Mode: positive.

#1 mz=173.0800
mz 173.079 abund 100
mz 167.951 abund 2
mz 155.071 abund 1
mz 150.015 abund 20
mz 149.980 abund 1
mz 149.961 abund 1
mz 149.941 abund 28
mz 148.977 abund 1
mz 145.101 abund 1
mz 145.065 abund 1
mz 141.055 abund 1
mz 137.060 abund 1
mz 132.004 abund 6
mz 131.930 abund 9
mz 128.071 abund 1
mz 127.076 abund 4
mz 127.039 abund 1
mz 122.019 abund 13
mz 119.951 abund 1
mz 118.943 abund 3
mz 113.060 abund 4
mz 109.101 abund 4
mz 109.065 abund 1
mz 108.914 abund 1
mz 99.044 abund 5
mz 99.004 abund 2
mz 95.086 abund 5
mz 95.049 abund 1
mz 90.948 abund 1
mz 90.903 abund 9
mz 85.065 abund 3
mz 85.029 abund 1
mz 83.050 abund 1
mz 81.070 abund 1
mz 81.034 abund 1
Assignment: Neutral losses: C2H4O2 to 113.060. Small ions: 113.060 C6H9O2+, 99.044 C5H7O2+, 95.086 C7H11+. Formula: undetermined. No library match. RT 1.0 min.

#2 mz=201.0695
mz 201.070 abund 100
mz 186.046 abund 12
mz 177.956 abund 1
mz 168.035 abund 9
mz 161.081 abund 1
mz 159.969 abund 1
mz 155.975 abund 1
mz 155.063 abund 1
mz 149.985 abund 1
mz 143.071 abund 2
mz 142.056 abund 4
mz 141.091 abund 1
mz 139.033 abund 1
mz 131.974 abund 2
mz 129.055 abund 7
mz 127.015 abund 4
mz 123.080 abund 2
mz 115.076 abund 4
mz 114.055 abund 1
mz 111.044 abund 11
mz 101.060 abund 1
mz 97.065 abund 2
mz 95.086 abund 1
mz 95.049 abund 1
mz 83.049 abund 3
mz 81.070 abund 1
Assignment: Ion formula probably C8H13N2O2S+. A better scan would help confirm this. RT 1.1 min.

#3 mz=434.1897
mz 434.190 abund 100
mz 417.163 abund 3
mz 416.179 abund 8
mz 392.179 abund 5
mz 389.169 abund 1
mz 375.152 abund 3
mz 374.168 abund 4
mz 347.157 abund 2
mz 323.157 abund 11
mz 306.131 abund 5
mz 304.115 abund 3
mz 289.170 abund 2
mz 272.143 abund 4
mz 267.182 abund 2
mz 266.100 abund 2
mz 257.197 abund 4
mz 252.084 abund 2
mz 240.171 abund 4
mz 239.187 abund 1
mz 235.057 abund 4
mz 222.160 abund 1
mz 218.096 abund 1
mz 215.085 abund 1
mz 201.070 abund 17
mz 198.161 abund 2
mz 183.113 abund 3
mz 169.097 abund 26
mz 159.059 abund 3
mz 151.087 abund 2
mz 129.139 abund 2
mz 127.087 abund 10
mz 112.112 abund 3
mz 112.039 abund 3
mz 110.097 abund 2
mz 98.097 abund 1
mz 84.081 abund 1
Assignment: Neutral losses: NH3 to 417.163, H2O to 416.179, C2H2O to 392.179, C2H4O2 to 374.168. C17H32N5O4S2+; most likely C17H31N5O4S2 as [M+H]+. No structure assigned. Class: Carboxylic acids and derivatives. RT 1.1 min.

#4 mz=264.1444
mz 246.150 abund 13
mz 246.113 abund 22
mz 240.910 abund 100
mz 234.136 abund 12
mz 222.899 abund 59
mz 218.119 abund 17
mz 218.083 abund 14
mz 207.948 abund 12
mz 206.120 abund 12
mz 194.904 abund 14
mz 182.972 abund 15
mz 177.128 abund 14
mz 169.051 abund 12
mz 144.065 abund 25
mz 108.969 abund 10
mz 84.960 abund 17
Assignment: Ion formula C11H22NO6+; adduct and structure open. A better scan would help confirm this. RT 1.2 min.

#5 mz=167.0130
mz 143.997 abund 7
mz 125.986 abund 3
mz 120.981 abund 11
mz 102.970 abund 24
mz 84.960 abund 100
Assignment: Likely inorganic or metal-containing ion. RT 1.4 min.

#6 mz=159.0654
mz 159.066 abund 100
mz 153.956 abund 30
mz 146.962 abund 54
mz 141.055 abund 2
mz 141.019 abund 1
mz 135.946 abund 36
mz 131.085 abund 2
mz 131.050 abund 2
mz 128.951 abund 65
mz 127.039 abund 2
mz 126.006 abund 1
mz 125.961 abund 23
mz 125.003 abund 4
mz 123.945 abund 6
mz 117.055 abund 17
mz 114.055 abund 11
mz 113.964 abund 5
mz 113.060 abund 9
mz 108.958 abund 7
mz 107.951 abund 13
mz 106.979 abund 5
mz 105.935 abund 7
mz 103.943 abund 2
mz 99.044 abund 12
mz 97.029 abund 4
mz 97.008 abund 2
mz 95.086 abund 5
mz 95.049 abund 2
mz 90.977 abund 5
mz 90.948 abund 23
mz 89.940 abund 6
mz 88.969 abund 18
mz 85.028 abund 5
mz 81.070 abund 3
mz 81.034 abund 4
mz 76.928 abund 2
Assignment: Neutral losses: C2H2O to 117.055, CH2O2 to 113.060, C2H4O2 to 99.044. Ion formula probably C7H11O4+. Possibly formed in the source. Some main peaks are unassigned, so the spectrum may be mixed. RT 1.4 min.

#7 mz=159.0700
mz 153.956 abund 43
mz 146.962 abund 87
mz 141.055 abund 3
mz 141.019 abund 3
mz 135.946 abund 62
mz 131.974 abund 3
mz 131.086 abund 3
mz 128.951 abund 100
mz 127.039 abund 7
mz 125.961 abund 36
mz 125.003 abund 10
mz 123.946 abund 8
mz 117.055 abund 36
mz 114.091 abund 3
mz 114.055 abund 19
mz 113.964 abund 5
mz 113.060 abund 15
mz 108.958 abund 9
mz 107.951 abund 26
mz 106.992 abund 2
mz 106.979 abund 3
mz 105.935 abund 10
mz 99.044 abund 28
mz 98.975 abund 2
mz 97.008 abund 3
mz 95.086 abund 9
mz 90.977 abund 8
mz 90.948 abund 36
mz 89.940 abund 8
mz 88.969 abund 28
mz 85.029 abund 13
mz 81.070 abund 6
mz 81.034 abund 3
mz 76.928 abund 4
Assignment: Likely inorganic or metal-containing ion. A better scan would help confirm this. RT 1.5 min.

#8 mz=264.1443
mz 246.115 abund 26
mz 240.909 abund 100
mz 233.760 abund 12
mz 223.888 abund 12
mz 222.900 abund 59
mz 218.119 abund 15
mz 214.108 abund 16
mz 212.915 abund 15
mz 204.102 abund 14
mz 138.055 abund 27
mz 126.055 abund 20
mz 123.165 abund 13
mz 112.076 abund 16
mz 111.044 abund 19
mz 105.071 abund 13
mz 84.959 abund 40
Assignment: Ion formula C11H22NO6+; adduct and structure open. A better scan would help confirm this. RT 1.6 min.

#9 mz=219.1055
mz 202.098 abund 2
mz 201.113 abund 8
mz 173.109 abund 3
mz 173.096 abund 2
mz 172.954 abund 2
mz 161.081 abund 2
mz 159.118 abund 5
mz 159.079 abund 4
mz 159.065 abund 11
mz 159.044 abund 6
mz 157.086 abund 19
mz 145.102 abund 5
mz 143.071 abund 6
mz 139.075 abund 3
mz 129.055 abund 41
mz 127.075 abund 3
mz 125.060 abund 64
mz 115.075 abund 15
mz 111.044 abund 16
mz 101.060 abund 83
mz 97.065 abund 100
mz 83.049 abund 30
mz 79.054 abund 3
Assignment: Small ions: 129.055 C6H9O3+, 101.060 C5H9O2+, 97.065 C6H9O+. Formula candidates: C10H19O3S+ (score 0.60, explains 76%). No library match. RT 1.6 min.

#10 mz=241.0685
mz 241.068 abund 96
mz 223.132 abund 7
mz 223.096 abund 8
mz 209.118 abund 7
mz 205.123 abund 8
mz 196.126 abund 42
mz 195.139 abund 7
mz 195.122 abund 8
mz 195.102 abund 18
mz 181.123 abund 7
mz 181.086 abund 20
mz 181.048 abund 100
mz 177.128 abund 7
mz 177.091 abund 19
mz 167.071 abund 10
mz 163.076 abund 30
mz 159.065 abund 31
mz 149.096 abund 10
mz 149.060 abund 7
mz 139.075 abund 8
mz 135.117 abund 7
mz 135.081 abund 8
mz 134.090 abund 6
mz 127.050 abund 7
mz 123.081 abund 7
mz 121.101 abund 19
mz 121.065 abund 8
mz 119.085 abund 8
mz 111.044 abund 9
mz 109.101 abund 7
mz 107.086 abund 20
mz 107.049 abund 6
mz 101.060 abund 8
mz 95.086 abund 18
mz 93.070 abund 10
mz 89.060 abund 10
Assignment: Neutral losses: C2H4O2 to 181.048. Tentatively triacetin, CC(=O)OCC(COC(C)=O)OC(C)=O or a related isomer (C9H14O6, [M+Na]+). A better scan would help confirm this. RT 1.7 min.

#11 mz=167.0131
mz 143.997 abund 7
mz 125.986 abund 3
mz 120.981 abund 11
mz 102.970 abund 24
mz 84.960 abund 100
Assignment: Likely inorganic or metal-containing ion. RT 1.7 min.

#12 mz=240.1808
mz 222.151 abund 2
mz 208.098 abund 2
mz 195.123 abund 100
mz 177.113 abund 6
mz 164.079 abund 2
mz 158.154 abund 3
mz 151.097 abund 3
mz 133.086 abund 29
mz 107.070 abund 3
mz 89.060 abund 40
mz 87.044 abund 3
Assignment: Neutral losses: C2H7N to 195.123. [M+NH4]+ of C10H22O5, probably 3,6,9,12-Tetraoxatetradecan-1-ol, CCOCCOCCOCCOCCO. Class: Organooxygen compounds. RT 1.8 min.
Structure candidates for C10H22O5 [M+NH4]+, most likely first: 3,6,9,12-Tetraoxatetradecan-1-ol, CCOCCOCCOCCOCCO, p=0.72; none of these, p=0.28

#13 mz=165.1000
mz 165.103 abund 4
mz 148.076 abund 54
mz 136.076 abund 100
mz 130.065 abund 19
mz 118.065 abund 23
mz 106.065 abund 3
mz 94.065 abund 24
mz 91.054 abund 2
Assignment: C9H13N2O+; most likely C9H12N2O as [M+H]+. No structure assigned. RT 1.9 min.
Structure candidates for C9H12N2O [M+H]+, most likely first: Kynuramine, NCCC(=O)c1ccccc1N, p=0.37; none of these, p=0.63

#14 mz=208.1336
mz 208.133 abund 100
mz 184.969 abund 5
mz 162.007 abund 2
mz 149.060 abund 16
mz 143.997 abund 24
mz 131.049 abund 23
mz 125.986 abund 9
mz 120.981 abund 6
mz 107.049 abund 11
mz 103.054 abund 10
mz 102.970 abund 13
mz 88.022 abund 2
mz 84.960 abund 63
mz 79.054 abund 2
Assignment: Neutral losses: C3H9N to 149.060. Ion formula C12H18NO2+; adduct and structure open. RT 2.0 min.

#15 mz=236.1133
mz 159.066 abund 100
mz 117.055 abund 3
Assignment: [M+NH4]+ of C9H14O6; probably triacetin, CC(=O)OCC(COC(C)=O)OC(C)=O or a near isomer. RT 2.0 min.
Structure candidates for C9H14O6 [M+NH4]+, most likely first: triacetin, CC(=O)OCC(COC(C)=O)OC(C)=O, p=0.39; 1,1-diacetyloxypropan-2-yl acetate, CC(=O)OC(C)C(OC(C)=O)OC(C)=O, p=0.04; none of these, p=0.57

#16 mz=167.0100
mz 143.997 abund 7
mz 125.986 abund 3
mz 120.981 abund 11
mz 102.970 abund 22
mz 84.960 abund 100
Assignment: Probably not a sample metabolite as such: calcium adduct ion, CaC3H8N2O2Na+. RT 2.1 min.

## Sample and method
Source given for the study: environmental samples
Mass spectrometer: Q Exactive
Sample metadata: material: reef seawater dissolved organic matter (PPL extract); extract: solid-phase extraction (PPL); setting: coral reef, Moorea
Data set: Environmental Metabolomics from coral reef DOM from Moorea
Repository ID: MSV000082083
